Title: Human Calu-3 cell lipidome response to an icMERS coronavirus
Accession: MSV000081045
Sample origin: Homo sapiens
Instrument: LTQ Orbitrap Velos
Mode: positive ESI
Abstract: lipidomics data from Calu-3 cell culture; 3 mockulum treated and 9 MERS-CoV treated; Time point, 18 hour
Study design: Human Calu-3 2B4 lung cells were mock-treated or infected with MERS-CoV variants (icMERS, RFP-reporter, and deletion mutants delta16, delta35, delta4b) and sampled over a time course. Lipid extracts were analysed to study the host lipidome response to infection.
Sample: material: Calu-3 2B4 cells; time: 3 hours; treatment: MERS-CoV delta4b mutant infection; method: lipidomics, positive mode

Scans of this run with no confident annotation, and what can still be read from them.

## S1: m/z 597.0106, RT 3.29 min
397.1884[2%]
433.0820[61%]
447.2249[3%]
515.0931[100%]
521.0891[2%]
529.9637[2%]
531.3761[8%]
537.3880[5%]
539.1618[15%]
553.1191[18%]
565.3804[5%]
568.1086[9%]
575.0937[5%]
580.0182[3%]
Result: Reads as salt cluster ion (C14H21O14Na8+). This scan alone may not settle the call.

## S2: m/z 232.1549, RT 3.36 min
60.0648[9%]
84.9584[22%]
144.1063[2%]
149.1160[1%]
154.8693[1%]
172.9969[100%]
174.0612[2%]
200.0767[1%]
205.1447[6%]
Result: Tentative composition C11H22NO4+. This scan alone may not settle the call. Much of the strong signal is not assigned to this ion.

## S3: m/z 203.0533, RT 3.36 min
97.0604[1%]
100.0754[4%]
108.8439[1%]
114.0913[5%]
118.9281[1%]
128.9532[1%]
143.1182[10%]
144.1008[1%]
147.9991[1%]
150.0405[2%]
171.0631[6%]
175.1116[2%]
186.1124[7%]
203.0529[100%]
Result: Unassigned.

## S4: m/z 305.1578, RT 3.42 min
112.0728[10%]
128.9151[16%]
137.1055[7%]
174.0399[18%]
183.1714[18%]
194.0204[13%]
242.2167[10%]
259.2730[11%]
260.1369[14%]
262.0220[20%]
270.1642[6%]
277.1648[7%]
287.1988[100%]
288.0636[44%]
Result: Tentative composition C12H26NaO7+. This ion alone may not settle the call. Much of the strong signal is not assigned to this ion.

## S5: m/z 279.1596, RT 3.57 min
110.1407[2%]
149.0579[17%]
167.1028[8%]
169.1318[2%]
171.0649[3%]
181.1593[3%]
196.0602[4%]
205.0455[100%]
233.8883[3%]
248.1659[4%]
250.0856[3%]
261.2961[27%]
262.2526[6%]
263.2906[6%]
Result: Tentative composition C16H23O4+. This scan alone may not settle the call. Much of the strong signal is not assigned to this ion.

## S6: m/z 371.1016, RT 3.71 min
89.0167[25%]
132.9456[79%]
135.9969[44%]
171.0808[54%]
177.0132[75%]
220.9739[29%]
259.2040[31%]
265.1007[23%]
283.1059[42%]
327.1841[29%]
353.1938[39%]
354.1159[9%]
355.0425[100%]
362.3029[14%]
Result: Likely siloxane background ion. This scan alone may not settle the call.

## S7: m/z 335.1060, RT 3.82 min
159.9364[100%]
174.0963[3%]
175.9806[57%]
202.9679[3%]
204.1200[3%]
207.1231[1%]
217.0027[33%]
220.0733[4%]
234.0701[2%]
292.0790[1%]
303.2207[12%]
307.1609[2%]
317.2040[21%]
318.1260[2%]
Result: Ion formula C16H19N2O4S+; adduct and structure open. This scan alone may not settle the call.

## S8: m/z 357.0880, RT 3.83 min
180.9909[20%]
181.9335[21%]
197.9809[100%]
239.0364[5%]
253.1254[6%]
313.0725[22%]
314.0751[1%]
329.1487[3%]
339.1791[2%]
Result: Ion formula C16H18N2NaO4S+; adduct and structure open. This scan alone may not settle the call.

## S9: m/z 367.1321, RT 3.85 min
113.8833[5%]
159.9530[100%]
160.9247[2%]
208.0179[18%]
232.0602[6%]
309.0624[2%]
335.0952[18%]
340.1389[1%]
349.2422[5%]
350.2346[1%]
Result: Ion formula C17H23N2O5S+; adduct and structure open. This scan alone may not settle the call. Much of the strong signal is not assigned to this ion.

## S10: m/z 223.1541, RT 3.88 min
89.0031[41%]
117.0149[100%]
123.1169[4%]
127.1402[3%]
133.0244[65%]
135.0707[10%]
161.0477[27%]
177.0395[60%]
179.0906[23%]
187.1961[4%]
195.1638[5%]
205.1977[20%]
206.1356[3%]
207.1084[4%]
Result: Ion formula C10H23O5+; adduct and structure open. This scan alone may not settle the call. Much of the strong signal is not assigned to this ion.

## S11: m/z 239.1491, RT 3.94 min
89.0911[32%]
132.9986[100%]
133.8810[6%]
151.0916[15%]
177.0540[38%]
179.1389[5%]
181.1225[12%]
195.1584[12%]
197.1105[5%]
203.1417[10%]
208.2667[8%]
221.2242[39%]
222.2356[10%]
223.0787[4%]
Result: Ion formula C10H23O6+; adduct and structure open. This scan alone may not settle the call. Much of the strong signal is not assigned to this ion.

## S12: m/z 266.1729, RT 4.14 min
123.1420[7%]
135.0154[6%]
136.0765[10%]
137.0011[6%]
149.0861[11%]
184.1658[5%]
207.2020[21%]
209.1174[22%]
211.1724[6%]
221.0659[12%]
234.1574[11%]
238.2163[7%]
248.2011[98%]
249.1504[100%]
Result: Tentative composition C13H25NNaO3+. This ion alone may not settle the call. Much of the strong signal is not assigned to this ion.

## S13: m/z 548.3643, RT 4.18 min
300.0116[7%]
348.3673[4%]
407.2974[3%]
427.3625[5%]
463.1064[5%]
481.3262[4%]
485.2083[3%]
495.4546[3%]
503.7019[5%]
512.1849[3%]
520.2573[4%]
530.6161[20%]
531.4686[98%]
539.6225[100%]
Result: Tentative composition C24H54NO12+. This scan alone may not settle the call. Much of the strong signal is not assigned to this ion.

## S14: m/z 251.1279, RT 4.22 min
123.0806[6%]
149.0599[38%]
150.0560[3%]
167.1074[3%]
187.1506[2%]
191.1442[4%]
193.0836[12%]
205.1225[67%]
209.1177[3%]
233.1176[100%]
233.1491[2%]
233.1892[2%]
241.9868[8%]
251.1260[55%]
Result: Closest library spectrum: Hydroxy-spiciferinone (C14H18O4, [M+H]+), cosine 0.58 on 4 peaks; too weak to name it. Candidate ion formulas, none certain: C14H19O4+ 0.96. If right, neutral C14H18O4, [M+H]+. Under C14H19O4+: fragment formulas: 233.1176 C14H17O3+, 205.1225 C13H17O2+, 149.0599 C9H9O2+, 123.0806 C8H11O+. Losses from the precursor: H2O to 233.1176, CH2O2 to 205.1225.

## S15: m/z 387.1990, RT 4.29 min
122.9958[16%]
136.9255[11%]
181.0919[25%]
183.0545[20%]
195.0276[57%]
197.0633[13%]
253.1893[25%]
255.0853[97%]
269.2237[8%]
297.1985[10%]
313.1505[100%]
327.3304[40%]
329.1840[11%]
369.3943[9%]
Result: Tentative composition C17H32NaO8+. This scan alone may not settle the call. Much of the strong signal is not assigned to this ion.
